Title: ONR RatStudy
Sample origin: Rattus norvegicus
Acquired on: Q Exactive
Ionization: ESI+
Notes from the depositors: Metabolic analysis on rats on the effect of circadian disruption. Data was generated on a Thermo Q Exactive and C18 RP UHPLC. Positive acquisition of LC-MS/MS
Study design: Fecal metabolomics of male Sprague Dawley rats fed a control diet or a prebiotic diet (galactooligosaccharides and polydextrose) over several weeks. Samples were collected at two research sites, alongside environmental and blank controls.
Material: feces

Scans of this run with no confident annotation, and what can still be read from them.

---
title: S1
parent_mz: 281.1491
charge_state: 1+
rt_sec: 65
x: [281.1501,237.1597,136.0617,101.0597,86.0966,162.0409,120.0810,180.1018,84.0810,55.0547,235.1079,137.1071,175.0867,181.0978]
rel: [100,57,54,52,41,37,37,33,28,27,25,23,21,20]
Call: Tentative composition C14H21N2O4+. This scan alone may not settle the call. Estimated probability 0.72.
Peak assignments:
- 281.1501 C14H21N2O4+ precursor
- 237.1597 C13H21N2O2+
- 235.1079 C12H15N2O3+
- 181.0978 C9H13N2O2+
- 180.1018 C10H14NO2+
- 175.0867 C10H11N2O+
- 137.1071 C8H13N2+
- 120.0810 C8H10N+
- 101.0597 C5H9O2+
- 86.0966 C5H12N+
- 84.0810 C5H10N+
- 55.0547 C4H7+

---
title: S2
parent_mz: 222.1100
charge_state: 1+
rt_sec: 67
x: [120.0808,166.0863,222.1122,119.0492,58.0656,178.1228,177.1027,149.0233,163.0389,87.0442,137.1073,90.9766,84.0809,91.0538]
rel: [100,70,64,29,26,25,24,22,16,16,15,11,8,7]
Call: Tentatively 3-phenyl-2-(propanoylamino)propanoic acid, CCC(=O)NC(Cc1ccccc1)C(=O)O or a related isomer (C12H15NO3, [M+H]+). Likely class: Carboxylic acids and derivatives. Estimated probability 0.60.
Peak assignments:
- 222.1122 C12H16NO3+ precursor
- 178.1228 C11H16NO+
- 166.0863 C9H12NO2+
- 163.0389 C9H7O3+
- 149.0233 C8H5O3+
- 120.0808 C8H10N+
- 119.0492 C8H7O+
- 91.0538 C7H7+
- 87.0442 C4H7O2+
- 84.0809 C5H10N+
- 58.0656 C3H8N+

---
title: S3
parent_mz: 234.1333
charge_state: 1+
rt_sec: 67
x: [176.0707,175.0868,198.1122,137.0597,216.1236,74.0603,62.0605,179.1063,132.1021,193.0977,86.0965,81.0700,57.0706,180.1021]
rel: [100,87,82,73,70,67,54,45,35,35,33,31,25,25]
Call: Ion C10H20NO5+, likely [M+H]+ of C10H19NO5; structure open. Estimated probability 0.94.
Peak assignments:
- 216.1236 C10H18NO4+
- 198.1122 C10H16NO3+
- 180.1021 C10H14NO2+
- 137.0597 C8H9O2+
- 132.1021 C6H14NO2+
- 86.0965 C5H12N+
- 81.0700 C6H9+
- 74.0603 C3H8NO+
- 62.0605 C2H8NO+
- 57.0706 C4H9+

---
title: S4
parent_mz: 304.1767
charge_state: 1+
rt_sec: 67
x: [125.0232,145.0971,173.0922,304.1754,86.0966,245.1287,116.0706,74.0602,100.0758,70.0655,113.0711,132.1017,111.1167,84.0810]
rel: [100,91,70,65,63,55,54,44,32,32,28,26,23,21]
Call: Composition C15H22N5O2+; not identified further. Likely class: Carboxylic acids and derivatives. This scan alone may not settle the call. Estimated probability 0.98.
Peak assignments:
- 304.1754 C15H22N5O2+ precursor
- 245.1287 C14H17N2O2+
- 145.0971 C6H13N2O2+
- 132.1017 C6H14NO2+
- 116.0706 C5H10NO2+
- 113.0711 C5H9N2O+
- 111.1167 C8H15+
- 100.0758 C5H10NO+
- 86.0966 C5H12N+
- 84.0810 C5H10N+
- 74.0602 C3H8NO+
- 70.0655 C4H8N+

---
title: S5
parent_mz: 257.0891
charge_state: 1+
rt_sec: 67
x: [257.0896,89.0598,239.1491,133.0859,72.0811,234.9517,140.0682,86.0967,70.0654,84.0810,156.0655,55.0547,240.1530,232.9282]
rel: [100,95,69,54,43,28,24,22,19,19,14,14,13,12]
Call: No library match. No confident formula. Low-mass fragments fit 89.0598 C4H9O2+, 86.0967 C5H12N+, 84.0810 C5H10N+, 72.0811 C4H10N+, 70.0654 C4H8N+, 55.0547 C4H7+.

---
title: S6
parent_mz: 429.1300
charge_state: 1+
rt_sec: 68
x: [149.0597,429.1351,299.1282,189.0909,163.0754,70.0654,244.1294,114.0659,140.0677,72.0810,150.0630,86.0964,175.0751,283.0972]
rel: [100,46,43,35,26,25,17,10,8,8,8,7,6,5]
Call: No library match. No confident formula. Low-mass fragments fit 114.0659 C4H8N3O+, 86.0964 C5H12N+, 72.0810 C4H10N+, 70.0654 C4H8N+.

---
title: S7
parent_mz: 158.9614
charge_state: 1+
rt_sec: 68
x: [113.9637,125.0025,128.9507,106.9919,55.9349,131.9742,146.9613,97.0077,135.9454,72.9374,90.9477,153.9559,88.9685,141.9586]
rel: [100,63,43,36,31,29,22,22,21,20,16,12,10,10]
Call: Reads as inorganic or metal-containing ion. Estimated probability 0.80.

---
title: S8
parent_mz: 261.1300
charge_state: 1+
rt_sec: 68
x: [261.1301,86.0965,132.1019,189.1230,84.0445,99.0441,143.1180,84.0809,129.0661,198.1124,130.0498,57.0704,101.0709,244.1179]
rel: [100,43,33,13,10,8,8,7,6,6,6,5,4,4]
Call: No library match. No confident formula. Low-mass fragments fit 57.0704 C4H9+.

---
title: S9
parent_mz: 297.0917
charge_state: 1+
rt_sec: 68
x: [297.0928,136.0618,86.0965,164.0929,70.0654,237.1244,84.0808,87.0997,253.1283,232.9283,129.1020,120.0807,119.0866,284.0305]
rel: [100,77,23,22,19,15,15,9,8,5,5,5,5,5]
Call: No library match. No confident formula. Low-mass fragments fit 120.0807 C8H10N+, 119.0866 C9H11+, 86.0965 C5H12N+, 84.0808 C5H10N+, 70.0654 C4H8N+.

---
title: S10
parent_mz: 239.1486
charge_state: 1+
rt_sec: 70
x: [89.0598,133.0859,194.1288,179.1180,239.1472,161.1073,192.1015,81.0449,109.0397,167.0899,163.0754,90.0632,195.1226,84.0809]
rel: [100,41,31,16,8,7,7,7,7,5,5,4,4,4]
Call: [M+H]+ of C10H22O6, probably pentaethylene glycol, OCCOCCOCCOCCOCCO. Estimated probability 0.72.
Peak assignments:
- 239.1472 C10H23O6+ precursor
- 195.1226 C8H19O5+
- 133.0859 C6H13O3+ (*CCOCCOCCO)
- 89.0598 C4H9O2+ (*CCOCCO)
Candidates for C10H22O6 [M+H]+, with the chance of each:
- 72% pentaethylene glycol, OCCOCCOCCOCCOCCO
- 28% none of these

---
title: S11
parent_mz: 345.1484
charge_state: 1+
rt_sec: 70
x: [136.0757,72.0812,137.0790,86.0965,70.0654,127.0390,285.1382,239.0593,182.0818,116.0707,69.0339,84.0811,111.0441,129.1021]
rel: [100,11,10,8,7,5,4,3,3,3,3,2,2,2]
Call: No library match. No confident formula. Low-mass fragments fit 86.0965 C5H12N+, 72.0812 C4H10N+, 70.0654 C4H8N+.

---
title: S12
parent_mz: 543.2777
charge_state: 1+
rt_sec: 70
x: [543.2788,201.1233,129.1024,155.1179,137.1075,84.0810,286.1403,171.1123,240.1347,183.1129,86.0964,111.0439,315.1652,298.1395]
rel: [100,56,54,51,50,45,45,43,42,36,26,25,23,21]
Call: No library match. No confident formula. Low-mass fragments fit 137.1075 C8H13N2+, 86.0964 C5H12N+, 84.0810 C5H10N+.

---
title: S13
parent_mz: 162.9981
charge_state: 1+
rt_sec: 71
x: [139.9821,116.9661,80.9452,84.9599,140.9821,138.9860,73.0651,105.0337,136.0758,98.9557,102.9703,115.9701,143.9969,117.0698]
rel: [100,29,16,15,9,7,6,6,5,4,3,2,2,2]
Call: Reads as inorganic or metal-containing ion. Estimated probability 0.80.

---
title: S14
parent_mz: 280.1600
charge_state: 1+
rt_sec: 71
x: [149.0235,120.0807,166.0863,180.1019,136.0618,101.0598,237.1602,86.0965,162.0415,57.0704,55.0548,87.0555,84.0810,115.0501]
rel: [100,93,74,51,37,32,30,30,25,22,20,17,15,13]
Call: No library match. No confident formula. Low-mass fragments fit 115.0501 C4H7N2O2+, 87.0555 C3H7N2O+, 57.0704 C4H9+, 55.0548 C4H7+.

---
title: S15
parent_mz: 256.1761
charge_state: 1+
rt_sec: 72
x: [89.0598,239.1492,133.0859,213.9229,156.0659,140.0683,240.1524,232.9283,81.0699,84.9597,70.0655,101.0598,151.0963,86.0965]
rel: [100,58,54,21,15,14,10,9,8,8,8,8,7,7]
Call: [M+NH4]+ of C10H22O6, probably pentaethylene glycol, OCCOCCOCCOCCOCCO. Estimated probability 0.84.
Peak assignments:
- 239.1492 C10H23O6+
- 151.0963 C6H15O4+ (*OCCOCCOCCO)
- 133.0859 C6H13O3+ (*CCOCCOCCO)
- 101.0598 C5H9O2+
- 89.0598 C4H9O2+ (*CCOCCO)
- 81.0699 C6H9+
Candidates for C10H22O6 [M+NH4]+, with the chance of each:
- 84% pentaethylene glycol, OCCOCCOCCOCCOCCO
- 16% none of these

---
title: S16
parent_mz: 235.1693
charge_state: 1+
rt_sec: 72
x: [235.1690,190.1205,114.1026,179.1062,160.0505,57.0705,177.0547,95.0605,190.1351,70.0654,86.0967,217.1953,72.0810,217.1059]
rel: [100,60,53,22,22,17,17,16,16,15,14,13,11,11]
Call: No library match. No confident formula. Mass differences fit C4H8 to 179.1062. Low-mass fragments fit 86.0967 C5H12N+, 72.0810 C4H10N+, 70.0654 C4H8N+, 57.0705 C4H9+.

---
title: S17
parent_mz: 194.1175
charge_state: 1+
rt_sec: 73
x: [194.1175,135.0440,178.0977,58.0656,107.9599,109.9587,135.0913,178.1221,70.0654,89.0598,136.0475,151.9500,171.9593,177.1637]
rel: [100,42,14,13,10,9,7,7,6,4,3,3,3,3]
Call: Ion C11H16NO2+, likely [M+H]+ of C11H15NO2; structure open. Estimated probability 0.85.
Peak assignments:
- 194.1175 C11H16NO2+ precursor
- 178.0977 C11H14O2+•
- 135.0440 C8H7O2+
- 70.0654 C4H8N+
- 58.0656 C3H8N+
Candidates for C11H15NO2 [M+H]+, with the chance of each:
- 5% Butyl 4-aminobenzoate, CCCCOC(=O)c1ccc(N)cc1
- 4% CNC(C)Cc1cccc(C(=O)O)c1 (in silico)
- 3% CC(N)CCc1ccc2cc1OCO2
- 88% none of these

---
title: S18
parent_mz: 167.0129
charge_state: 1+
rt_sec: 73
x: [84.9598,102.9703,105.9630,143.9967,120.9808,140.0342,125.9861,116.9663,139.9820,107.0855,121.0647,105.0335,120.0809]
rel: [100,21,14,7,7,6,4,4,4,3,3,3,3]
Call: Reads as inorganic or metal-containing ion. Estimated probability 0.80.

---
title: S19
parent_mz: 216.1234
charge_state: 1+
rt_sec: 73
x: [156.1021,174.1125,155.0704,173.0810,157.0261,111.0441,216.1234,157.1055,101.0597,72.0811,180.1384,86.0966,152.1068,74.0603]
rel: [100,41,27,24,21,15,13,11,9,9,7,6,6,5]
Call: Ion C10H18NO4+, likely [M+H]+ of C10H17NO4; structure open. Estimated probability 0.87.
Peak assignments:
- 216.1234 C10H18NO4+ precursor
- 174.1125 C8H16NO3+
- 173.0810 C8H13O4+
- 156.1021 C8H14NO2+
- 155.0704 C8H11O3+
- 152.1068 C9H14NO+
- 111.0441 C6H7O2+
- 101.0597 C5H9O2+
- 86.0966 C5H12N+
- 74.0603 C3H8NO+
- 72.0811 C4H10N+

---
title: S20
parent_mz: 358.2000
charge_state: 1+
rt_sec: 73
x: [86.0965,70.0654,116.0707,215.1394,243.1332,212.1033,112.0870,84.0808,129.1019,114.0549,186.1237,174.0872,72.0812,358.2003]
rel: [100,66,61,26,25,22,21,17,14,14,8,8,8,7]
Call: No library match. No confident formula. Low-mass fragments fit 116.0707 C5H10NO2+, 114.0549 C5H8NO2+, 86.0965 C5H12N+, 84.0808 C5H10N+, 72.0812 C4H10N+, 70.0654 C4H8N+.

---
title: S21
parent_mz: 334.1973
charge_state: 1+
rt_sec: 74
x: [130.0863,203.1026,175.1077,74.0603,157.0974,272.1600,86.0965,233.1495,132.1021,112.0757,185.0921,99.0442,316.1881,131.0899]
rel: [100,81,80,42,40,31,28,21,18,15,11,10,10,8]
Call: Tentatively Thr-Thr-Leu, CC(C)CC(NC(=O)C(NC(=O)C(N)C(C)O)C(C)O)C(=O)O or a related isomer (C14H27N3O6, [M+H]+). Estimated probability 0.51.
Peak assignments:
- 316.1881 C14H26N3O5+
- 272.1600 C12H22N3O4+
- 233.1495 C10H21N2O4+
- 203.1026 C8H15N2O4+
- 185.0921 C8H13N2O3+
- 175.1077 C7H15N2O3+
- 157.0974 C7H13N2O2+
- 132.1021 C6H14NO2+
- 130.0863 C6H12NO2+
- 112.0757 C6H10NO+
- 99.0442 C5H7O2+
- 86.0965 C5H12N+
- 74.0603 C3H8NO+
Candidates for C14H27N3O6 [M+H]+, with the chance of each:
- 15% Thr-Thr-Leu, CC(C)CC(NC(=O)C(NC(=O)C(N)C(C)O)C(C)O)C(=O)O
- 11% Thr-Thr-Ile, CCC(C)C(NC(=O)C(NC(=O)C(N)C(C)O)C(C)O)C(=O)O
- 74% none of these

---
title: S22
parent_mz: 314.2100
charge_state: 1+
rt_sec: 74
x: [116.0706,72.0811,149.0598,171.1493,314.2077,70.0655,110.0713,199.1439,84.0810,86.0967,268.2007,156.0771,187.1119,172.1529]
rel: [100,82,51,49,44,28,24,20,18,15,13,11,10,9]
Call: Ion C15H28N3O4+, likely [M+H]+ of C15H27N3O4; structure open. Estimated probability 0.77.
Peak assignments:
- 314.2077 C15H28N3O4+ precursor
- 268.2007 C14H26N3O2+
- 199.1439 C10H19N2O2+
- 187.1119 C13H15O+
- 171.1493 C9H19N2O+
- 156.0771 C6H10N3O2+
- 149.0598 C9H9O2+
- 116.0706 C5H10NO2+
- 110.0713 C5H8N3+
- 86.0967 C5H12N+
- 84.0810 C5H10N+
- 72.0811 C4H10N+
- 70.0655 C4H8N+

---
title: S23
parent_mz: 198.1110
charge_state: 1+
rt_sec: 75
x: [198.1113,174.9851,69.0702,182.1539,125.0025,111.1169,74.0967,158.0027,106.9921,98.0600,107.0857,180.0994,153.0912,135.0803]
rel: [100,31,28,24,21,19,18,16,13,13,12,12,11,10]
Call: Tentative composition C10H16NO3+. This scan alone may not settle the call. Estimated probability 0.86.
Peak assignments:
- 198.1113 C10H16NO3+ precursor
- 153.0912 C9H13O2+
- 135.0803 C9H11O+
- 111.1169 C8H15+
- 107.0857 C8H11+
- 98.0600 C5H8NO+
- 74.0967 C4H12N+
- 69.0702 C5H9+
Candidates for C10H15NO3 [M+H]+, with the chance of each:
- 6% Mutanocyclin, CC(=O)C1=C(O)C(CC(C)C)NC1=O
- 5% 1,7-octadienoylglycine, C=CCCCCC(C=O)=NCC(=O)O
- 89% none of these

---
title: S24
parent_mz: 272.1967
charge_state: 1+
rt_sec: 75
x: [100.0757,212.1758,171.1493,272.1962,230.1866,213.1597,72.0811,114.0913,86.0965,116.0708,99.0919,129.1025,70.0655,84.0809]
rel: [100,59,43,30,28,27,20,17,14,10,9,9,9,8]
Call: Tentatively N-[4-[3-acetamidopropyl(acetyl)amino]butyl]acetamide, CC(=O)NCCCCN(CCCNC(C)=O)C(C)=O (C13H25N3O3, [M+H]+). Estimated probability 0.56.
Peak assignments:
- 272.1962 C13H26N3O3+ precursor
- 230.1866 C11H24N3O2+
- 213.1597 C11H21N2O2+
- 212.1758 C11H22N3O+
- 171.1493 C9H19N2O+
- 129.1025 C6H13N2O+
- 116.0708 C5H10NO2+
- 114.0913 C6H12NO+
- 100.0757 C5H10NO+
- 99.0919 C5H11N2+
- 86.0965 C5H12N+
- 84.0809 C5H10N+
- 72.0811 C4H10N+
- 70.0655 C4H8N+
Candidates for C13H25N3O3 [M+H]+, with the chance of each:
- 56% N-[4-[3-acetamidopropyl(acetyl)amino]butyl]acetamide, CC(=O)NCCCCN(CCCNC(C)=O)C(C)=O
- 44% none of these

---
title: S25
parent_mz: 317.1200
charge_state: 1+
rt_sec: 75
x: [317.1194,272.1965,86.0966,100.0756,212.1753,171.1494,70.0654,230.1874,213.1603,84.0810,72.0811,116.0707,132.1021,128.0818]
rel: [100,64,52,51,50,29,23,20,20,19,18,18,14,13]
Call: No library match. No confident formula. Low-mass fragments fit 116.0707 C5H10NO2+, 86.0966 C5H12N+, 84.0810 C5H10N+, 72.0811 C4H10N+, 70.0654 C4H8N+.

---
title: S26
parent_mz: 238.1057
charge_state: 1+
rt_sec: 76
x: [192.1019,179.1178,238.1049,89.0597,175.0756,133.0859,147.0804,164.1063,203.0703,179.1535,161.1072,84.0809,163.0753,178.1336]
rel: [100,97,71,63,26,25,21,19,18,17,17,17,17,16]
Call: Tentative composition C10H17NNaO4+. This scan alone may not settle the call.

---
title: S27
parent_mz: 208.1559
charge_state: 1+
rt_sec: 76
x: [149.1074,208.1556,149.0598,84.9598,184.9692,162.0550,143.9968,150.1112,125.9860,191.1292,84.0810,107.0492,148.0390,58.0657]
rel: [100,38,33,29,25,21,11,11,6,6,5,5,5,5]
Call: Tentative composition C10H18N5+. The call may need more than this one scan.

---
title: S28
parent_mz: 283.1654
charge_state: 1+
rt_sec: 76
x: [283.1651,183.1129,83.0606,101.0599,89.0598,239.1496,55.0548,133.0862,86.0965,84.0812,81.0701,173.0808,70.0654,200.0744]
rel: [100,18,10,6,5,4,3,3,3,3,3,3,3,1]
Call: Tentative composition C14H23N2O4+. The call may need more than this one scan. Estimated probability 0.70.
Peak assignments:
- 283.1651 C14H23N2O4+ precursor
- 183.1129 C9H15N2O2+
- 173.0808 C8H13O4+
- 101.0599 C5H9O2+
- 86.0965 C5H12N+
- 84.0812 C5H10N+
- 83.0606 C4H7N2+
- 81.0701 C6H9+
- 70.0654 C4H8N+
- 55.0548 C4H7+

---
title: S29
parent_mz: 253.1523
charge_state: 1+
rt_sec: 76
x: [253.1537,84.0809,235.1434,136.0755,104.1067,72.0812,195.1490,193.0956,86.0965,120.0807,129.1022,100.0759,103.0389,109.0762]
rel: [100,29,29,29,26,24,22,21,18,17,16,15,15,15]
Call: Tentative composition C13H21N2O3+. Estimated probability 0.72.
Peak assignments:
- 253.1537 C13H21N2O3+ precursor
- 235.1434 C13H19N2O2+
- 195.1490 C11H19N2O+
- 136.0755 C8H10NO+
- 129.1022 C6H13N2O+
- 120.0807 C8H10N+
- 109.0762 C6H9N2+
- 104.1067 C5H14NO+
- 103.0389 C4H7O3+
- 100.0759 C5H10NO+
- 86.0965 C5H12N+
- 84.0809 C5H10N+
- 72.0812 C4H10N+
